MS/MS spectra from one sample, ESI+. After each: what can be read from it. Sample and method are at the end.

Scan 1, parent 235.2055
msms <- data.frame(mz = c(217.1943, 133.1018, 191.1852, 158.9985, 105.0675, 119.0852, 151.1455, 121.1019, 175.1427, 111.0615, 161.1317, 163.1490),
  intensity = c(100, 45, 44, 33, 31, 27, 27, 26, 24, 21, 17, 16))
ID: Mass differences fit H2O to 217.1943. Small ions: 163.1490 C12H19+, 133.1018 C10H13+, 121.1019 C9H13+, 119.0852 C9H11+. RT 6.8 min.

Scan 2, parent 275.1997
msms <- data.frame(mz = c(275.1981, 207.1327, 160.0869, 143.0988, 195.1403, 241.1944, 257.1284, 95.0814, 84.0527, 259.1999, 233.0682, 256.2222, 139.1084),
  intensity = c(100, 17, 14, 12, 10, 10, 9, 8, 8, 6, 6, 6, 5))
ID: The ion is C18H27O2+. This scan alone may not settle the call. RT 6.8 min.

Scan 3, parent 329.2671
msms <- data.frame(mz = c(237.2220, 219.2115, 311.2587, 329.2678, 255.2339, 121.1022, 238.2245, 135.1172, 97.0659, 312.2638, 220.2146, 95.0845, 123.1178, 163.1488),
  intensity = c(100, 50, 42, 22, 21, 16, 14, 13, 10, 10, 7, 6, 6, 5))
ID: Probably MG 16:1, C19H36O4, as [M+H]+. Estimated probability 0.76. RT 6.8 min.
Annotated peaks: 95.0845 C7H11+ | 97.0659 C6H9O+ | 121.1022 C9H13+ | 123.1178 C9H15+ | 135.1172 C10H15+ (C9H22O4 lost) | 163.1488 C12H19+ (C7H18O4 lost) | 219.2115 C16H27+ (C3H10O4 lost) | 237.2220 C16H29O+ (C3H8O3 lost) | 311.2587 C19H35O3+ (H2O lost) | 329.2678 C19H37O4+ (precursor)

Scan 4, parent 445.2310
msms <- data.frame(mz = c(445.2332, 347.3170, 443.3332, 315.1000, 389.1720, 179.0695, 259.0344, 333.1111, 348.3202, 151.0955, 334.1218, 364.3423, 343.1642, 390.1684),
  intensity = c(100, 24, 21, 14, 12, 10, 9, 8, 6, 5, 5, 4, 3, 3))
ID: Tentative composition C20H39NaO7P+. This scan alone may not settle the call. RT 6.8 min.

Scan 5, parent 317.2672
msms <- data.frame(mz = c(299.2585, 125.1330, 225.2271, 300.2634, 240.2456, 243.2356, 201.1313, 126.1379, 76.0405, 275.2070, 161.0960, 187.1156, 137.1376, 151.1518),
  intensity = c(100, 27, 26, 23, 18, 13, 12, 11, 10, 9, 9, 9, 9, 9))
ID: A weak lead: MG 15:0, C18H36O4, [M+H]+. Estimated probability 0.58. RT 6.8 min.
Annotated peaks: 125.1330 C9H17+ (C9H20O4 lost) | 299.2585 C18H35O3+ (H2O lost)

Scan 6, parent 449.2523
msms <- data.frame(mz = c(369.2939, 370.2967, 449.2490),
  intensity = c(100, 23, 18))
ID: Likely 2-[2-(2-tetradecoxyethoxy)ethoxy]ethyl hydrogen sulfate, CCCCCCCCCCCCCCOCCOCCOCCOS(=O)(=O)O or a close isomer (C20H42O7S, [M+Na]+). Likely class: Organic sulfuric acids and derivatives. Estimated probability 0.79. RT 6.8 min.
Annotated peaks: 369.2939 C20H42NaO4+ (SO3 lost) | 449.2490 C20H42NaO7S+ (precursor)
Candidates for C20H42O7S [M+Na]+, with the chance of each: 2-[2-(2-tetradecoxyethoxy)ethoxy]ethyl hydrogen sulfate, CCCCCCCCCCCCCCOCCOCCOCCOS(=O)(=O)O, p=0.79 | not listed, p=0.21

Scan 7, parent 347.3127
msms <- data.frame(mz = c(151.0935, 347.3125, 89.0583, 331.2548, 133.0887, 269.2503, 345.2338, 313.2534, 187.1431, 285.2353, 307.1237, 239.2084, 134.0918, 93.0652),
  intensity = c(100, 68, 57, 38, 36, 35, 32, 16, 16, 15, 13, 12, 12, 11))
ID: Tentative composition C20H43O4+. Some main peaks are unassigned, so the spectrum may be mixed. RT 6.8 min.

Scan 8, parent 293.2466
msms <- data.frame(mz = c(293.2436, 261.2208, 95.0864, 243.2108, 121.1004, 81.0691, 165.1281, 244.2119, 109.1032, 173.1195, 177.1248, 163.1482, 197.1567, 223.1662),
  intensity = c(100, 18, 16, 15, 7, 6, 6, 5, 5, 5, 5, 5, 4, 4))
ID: Mass differences fit CH4O to 261.2208. Tentative formulas, best first: C19H33O2+ 0.67. If right, neutral C19H32O2, [M+H]+. Under C19H33O2+: fragment formulas: 261.2208 C18H29O+, 243.2108 C18H27+, 165.1281 C11H17O+, 163.1482 C12H19+, 121.1004 C9H13+, 95.0864 C7H11+, 81.0691 C6H9+. RT 6.8 min.

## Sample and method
Sample origin: Homo sapiens
MS platform: maXis
Preparation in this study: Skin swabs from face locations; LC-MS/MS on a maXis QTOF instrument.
Treatment: Colgate facial cleanser
Time: day 1, 8 hours after first use
Material: facial skin swab
Title: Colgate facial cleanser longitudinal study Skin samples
